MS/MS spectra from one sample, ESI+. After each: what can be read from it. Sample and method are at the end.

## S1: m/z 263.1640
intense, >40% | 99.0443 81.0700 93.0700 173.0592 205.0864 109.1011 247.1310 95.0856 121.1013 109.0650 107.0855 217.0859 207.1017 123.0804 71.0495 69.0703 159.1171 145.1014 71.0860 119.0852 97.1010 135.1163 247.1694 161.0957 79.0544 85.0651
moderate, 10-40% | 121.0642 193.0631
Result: Likely formula C16H22O3 ([M+H]+, ion C16H23O3+). tR 3.4 min.
Assigned peaks: 207.1017 C12H15O3+ (loss of C4H8); 205.0864 C12H13O3+ (loss of C4H10); 161.0957 C11H13O+ (loss of C5H10O2); 159.1171 C12H15+ (loss of C4H8O3); 145.1014 C11H13+ (loss of C5H10O3); 135.1163 C10H15+ (loss of C6H8O3); 123.0804 C8H11O+ (loss of C8H12O2); 121.0642 C8H9O+ (loss of C8H14O2); 119.0852 C9H11+ (loss of C7H12O3); 109.1011 C8H13+ (loss of C8H10O3); 109.0650 C7H9O+ (loss of C9H14O2); 107.0855 C8H11+ (loss of C8H12O3); 99.0443 C5H7O2+ (loss of C11H16O); 97.1010 C7H13+ (loss of C9H10O3); 95.0856 C7H11+ (loss of C9H12O3); 93.0700 C7H9+ (loss of C9H14O3); 85.0651 C5H9O+ (loss of C11H14O2); 81.0700 C6H9+ (loss of C10H14O3); 79.0544 C6H7+ (loss of C10H16O3); 71.0860 C5H11+ (loss of C11H12O3); 71.0495 C4H7O+ (loss of C12H16O2); 69.0703 C5H9+ (loss of C11H14O3)

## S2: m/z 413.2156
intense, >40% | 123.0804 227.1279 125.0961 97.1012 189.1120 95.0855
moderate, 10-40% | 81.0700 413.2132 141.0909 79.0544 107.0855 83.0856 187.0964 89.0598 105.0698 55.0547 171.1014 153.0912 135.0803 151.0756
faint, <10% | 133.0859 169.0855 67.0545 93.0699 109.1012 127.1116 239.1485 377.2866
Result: Best ion formula, uncertain: C19H34NaO8+. This ion alone may not settle the call. tR 3.8 min.
Assigned peaks: 413.2132 C19H34NaO8+ precursor; 239.1485 C10H23O6+ (loss of C9H11NaO2); 227.1279 C12H19O4+ (loss of C7H15NaO4); 189.1120 C9H17O4+; 187.0964 C9H15O4+; 171.1014 C9H15O3+; 169.0855 C9H13O3+; 153.0912 C9H13O2+; 151.0756 C9H11O2+; 141.0909 C8H13O2+; 135.0803 C9H11O+; 127.1116 C8H15O+; 125.0961 C8H13O+; 123.0804 C8H11O+; 109.1012 C8H13+; 107.0855 C8H11+; 105.0698 C8H9+; 97.1012 C7H13+; 95.0855 C7H11+; 93.0699 C7H9+; 89.0598 C4H9O2+; 83.0856 C6H11+; 81.0700 C6H9+; 79.0544 C6H7+; 67.0545 C5H7+; 55.0547 C4H7+

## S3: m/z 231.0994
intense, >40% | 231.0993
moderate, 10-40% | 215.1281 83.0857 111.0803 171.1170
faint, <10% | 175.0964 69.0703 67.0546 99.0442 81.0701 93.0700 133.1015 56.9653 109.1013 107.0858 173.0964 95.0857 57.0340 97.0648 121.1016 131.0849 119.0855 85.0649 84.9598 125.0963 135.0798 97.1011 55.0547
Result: Best ion formula, uncertain: C12H16NaO3+. This ion alone may not settle the call. tR 3.1 min.
Assigned peaks: 231.0993 C12H16NaO3+ precursor; 173.0964 C12H13O+ (loss of H3NaO2); 135.0798 C9H11O+ (loss of C3H5NaO2); 131.0849 C10H11+ (loss of C2H5NaO3); 125.0963 C8H13O+ (loss of C4H3NaO2); 119.0855 C9H11+ (loss of C3H5NaO3); 111.0803 C7H11O+ (loss of C5H5NaO2); 109.1013 C8H13+ (loss of C4H3NaO3); 107.0858 C8H11+ (loss of C4H5NaO3); 99.0442 C5H7O2+ (loss of C7H9NaO); 97.1011 C7H13+ (loss of C5H3NaO3); 97.0648 C6H9O+ (loss of C6H7NaO2); 95.0857 C7H11+ (loss of C5H5NaO3); 93.0700 C7H9+ (loss of C5H7NaO3); 85.0649 C5H9O+ (loss of C7H7NaO2); 83.0857 C6H11+ (loss of C6H5NaO3); 81.0701 C6H9+ (loss of C6H7NaO3); 69.0703 C5H9+ (loss of C7H7NaO3); 67.0546 C5H7+ (loss of C7H9NaO3); 57.0340 C3H5O+ (loss of C9H11NaO2); 55.0547 C4H7+ (loss of C8H9NaO3)

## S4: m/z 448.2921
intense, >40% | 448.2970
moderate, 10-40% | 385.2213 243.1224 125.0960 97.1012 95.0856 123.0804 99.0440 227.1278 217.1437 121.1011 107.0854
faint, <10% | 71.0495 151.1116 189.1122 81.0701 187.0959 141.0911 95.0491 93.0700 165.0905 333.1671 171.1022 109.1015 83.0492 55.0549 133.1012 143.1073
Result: Low-mass fragments fit 171.1022 C9H15O3+, 143.1073 C8H15O2+, 109.1015 C8H13+, 107.0854 C8H11+, 97.1012 C7H13+, 95.0856 C7H11+, 93.0700 C7H9+, 81.0701 C6H9+, 71.0495 C4H7O+, 55.0549 C4H7+. Tentative formulas, best first: C22H42NO8+ 0.18. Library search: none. tR 3.5 min.

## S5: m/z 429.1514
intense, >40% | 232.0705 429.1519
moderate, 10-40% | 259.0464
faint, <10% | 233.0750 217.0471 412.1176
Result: Tentatively COc1cc(C(O)C(CO)Oc2c(OC)cc(C=CCO)cc2OC)ccc1O (C21H26O8, [M+Na]+). tR 2.8 min.
Candidates for C21H26O8 [M+Na]+, with the chance of each: COc1cc(C(O)C(CO)Oc2c(OC)cc(C=CCO)cc2OC)ccc1O, p=0.58; COc1ccc(C(O)C(CO)Oc2c(OC)cc(C=CCO)cc2OC)cc1O, p=0.04; something else, p=0.38
Assigned peaks: 429.1519 C21H26NaO8+ precursor; 259.0464 C10H11O8+ (loss of C11H15Na); 232.0705 C11H13NaO4+•; 217.0471 C10H10NaO4+

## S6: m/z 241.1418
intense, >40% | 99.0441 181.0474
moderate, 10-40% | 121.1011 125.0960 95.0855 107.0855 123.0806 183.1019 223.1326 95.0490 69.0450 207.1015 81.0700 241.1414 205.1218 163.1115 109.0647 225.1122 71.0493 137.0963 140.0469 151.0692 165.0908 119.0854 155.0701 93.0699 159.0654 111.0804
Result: Likely formula C13H20O4 ([M+H]+, ion C13H21O4+). tR 2.5 min.
Assigned peaks: 241.1414 C13H21O4+ precursor; 225.1122 C12H17O4+ (loss of CH4); 223.1326 C13H19O3+ (loss of H2O); 207.1015 C12H15O3+ (loss of CH6O); 205.1218 C13H17O2+ (loss of 2 H2O); 183.1019 C10H15O3+ (loss of C3H6O); 165.0908 C10H13O2+ (loss of C3H8O2); 163.1115 C11H15O+ (loss of C2H6O3); 159.0654 C7H11O4+ (loss of C6H10); 155.0701 C8H11O3+ (loss of C5H10O); 140.0469 C7H8O3+•; 137.0963 C9H13O+ (loss of C4H8O3); 125.0960 C8H13O+ (loss of C5H8O3); 123.0806 C8H11O+ (loss of C5H10O3); 119.0854 C9H11+ (loss of C4H10O4); 111.0804 C7H11O+ (loss of C6H10O3); 109.0647 C7H9O+ (loss of C6H12O3); 107.0855 C8H11+ (loss of C5H10O4); 99.0441 C5H7O2+ (loss of C8H14O2); 95.0855 C7H11+ (loss of C6H10O4); 95.0490 C6H7O+ (loss of C7H14O3); 93.0699 C7H9+ (loss of C6H12O4); 81.0700 C6H9+ (loss of C7H12O4); 71.0493 C4H7O+ (loss of C9H14O3)

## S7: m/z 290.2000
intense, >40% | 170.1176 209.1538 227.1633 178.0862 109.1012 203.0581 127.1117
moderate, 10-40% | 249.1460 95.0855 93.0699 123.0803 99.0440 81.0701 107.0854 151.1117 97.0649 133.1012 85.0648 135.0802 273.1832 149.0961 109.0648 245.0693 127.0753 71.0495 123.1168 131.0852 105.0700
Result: Low-mass fragments fit 123.1168 C9H15+, 109.1012 C8H13+, 95.0855 C7H11+, 81.0701 C6H9+, 71.0495 C4H7O+. No formula scored well. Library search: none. tR 2.9 min.

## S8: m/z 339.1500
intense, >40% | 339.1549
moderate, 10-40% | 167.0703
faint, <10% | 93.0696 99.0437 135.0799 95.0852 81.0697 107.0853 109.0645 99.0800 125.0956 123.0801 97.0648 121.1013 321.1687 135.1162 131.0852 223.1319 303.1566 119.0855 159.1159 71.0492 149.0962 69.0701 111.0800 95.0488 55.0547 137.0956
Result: Low-mass fragments fit 135.1162 C10H15+, 131.0852 C10H11+, 119.0855 C9H11+, 107.0853 C8H11+, 95.0852 C7H11+, 93.0696 C7H9+, 81.0697 C6H9+, 69.0701 C5H9+, 55.0547 C4H7+. No formula scored well. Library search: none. tR 3.6 min.

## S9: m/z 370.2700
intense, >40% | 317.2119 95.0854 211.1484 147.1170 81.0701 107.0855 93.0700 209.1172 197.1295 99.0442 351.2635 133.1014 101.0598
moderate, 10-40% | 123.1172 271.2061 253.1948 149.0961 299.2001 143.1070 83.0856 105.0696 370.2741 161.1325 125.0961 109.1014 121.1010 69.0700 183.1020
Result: Low-mass fragments fit 161.1325 C12H17+, 147.1170 C11H15+, 143.1070 C8H15O2+, 123.1172 C9H15+, 109.1014 C8H13+, 107.0855 C8H11+, 105.0696 C8H9+, 95.0854 C7H11+, 93.0700 C7H9+, 83.0856 C6H11+, 81.0701 C6H9+, 69.0700 C5H9+. Tentative formulas, best first: C19H36N3O4+ 0.27. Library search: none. tR 3.2 min.

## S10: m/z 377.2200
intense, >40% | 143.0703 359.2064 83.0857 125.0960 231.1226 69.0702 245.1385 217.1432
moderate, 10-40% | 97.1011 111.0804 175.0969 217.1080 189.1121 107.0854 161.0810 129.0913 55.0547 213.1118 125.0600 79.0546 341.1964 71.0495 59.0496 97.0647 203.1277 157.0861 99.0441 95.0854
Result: Low-mass fragments fit 107.0854 C8H11+, 97.1011 C7H13+, 95.0854 C7H11+, 83.0857 C6H11+, 79.0546 C6H7+, 71.0495 C4H7O+, 69.0702 C5H9+, 59.0496 C3H7O+, 55.0547 C4H7+. Tentative formulas, best first: C19H29N4O4+ 0.11. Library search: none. tR 3.3 min.

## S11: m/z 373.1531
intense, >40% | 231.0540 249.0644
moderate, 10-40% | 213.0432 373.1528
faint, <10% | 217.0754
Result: Reads as metal adduct ion. tR 2.3 min.

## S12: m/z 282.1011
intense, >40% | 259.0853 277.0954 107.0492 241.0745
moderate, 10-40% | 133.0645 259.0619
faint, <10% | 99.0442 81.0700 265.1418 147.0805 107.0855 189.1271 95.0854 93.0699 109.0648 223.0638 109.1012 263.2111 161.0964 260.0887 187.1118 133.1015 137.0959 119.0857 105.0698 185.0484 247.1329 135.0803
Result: Low-mass fragments fit 109.1012 C8H13+, 107.0855 C8H11+, 95.0854 C7H11+, 93.0699 C7H9+, 81.0700 C6H9+. No formula scored well. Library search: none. tR 3.2 min.

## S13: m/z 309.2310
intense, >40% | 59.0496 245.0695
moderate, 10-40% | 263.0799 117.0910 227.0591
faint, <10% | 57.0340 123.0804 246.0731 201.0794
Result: Low-mass fragments fit 59.0496 C3H7O+, 57.0340 C3H5O+. No formula scored well. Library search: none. tR 2.8 min.

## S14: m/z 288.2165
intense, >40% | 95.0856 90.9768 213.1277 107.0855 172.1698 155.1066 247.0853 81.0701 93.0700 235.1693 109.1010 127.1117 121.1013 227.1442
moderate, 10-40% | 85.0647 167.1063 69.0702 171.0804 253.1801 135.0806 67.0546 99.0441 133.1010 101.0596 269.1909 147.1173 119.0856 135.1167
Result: Best ion formula, uncertain: C15H30NO4+. tR 3.4 min.
Assigned peaks: 253.1801 C15H25O3+ (loss of H2O + NH3); 235.1693 C15H23O2+ (loss of 2 H2O + NH3); 172.1698 C10H22NO+ (loss of C5H8O3); 155.1066 C9H15O2+ (loss of C6H15NO2); 147.1173 C11H15+ (loss of C4H15NO4); 135.1167 C10H15+ (loss of C5H15NO4); 135.0806 C9H11O+ (loss of C6H19NO3); 127.1117 C8H15O+ (loss of C7H15NO3); 119.0856 C9H11+ (loss of C6H19NO4); 109.1010 C8H13+ (loss of C7H17NO4); 107.0855 C8H11+ (loss of C7H19NO4); 101.0596 C5H9O2+ (loss of C10H21NO2); 99.0441 C5H7O2+ (loss of C10H23NO2); 95.0856 C7H11+ (loss of C8H19NO4); 93.0700 C7H9+ (loss of C8H21NO4); 85.0647 C5H9O+; 81.0701 C6H9+; 69.0702 C5H9+; 67.0546 C5H7+

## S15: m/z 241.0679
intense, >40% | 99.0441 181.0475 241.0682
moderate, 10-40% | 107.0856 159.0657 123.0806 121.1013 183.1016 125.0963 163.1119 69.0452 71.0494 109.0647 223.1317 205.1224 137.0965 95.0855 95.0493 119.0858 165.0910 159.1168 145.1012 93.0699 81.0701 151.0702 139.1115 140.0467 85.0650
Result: Best ion formula, uncertain: C9H14NaO6+. tR 2.5 min.
Candidates for C9H14O6 [M+Na]+, with the chance of each: 3-acetyloxy-2-(acetyloxymethyl)-2-methylpropanoic acid, CC(=O)OCC(C)(COC(C)=O)C(=O)O, p=0.14; triacetin, CC(=O)OCC(COC(C)=O)OC(C)=O, p=0.05; something else, p=0.81
Assigned peaks: 241.0682 C9H14NaO6+ precursor; 181.0475 C7H10NaO4+ (loss of C2H4O2); 159.0657 C7H11O4+ (loss of C2H3NaO2); 140.0467 C7H8O3+•; 123.0806 C8H11O+ (loss of CH3NaO5); 109.0647 C7H9O+ (loss of C2H5NaO5); 99.0441 C5H7O2+ (loss of C4H7NaO4); 95.0855 C7H11+ (loss of C2H3NaO6); 95.0493 C6H7O+ (loss of C3H7NaO5); 93.0699 C7H9+ (loss of C2H5NaO6); 85.0650 C5H9O+ (loss of C4H5NaO5); 81.0701 C6H9+ (loss of C3H5NaO6); 71.0494 C4H7O+ (loss of C5H7NaO5)

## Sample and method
Organism: Homo sapiens
Acquired on: Q Exactive
Material: anal region
Method: C18 positive ESI, Q Exactive
Clinical group: healthy
Extract: ethanol-water (9:1)
Project: Amerindians UrbanizationGradient
Accession: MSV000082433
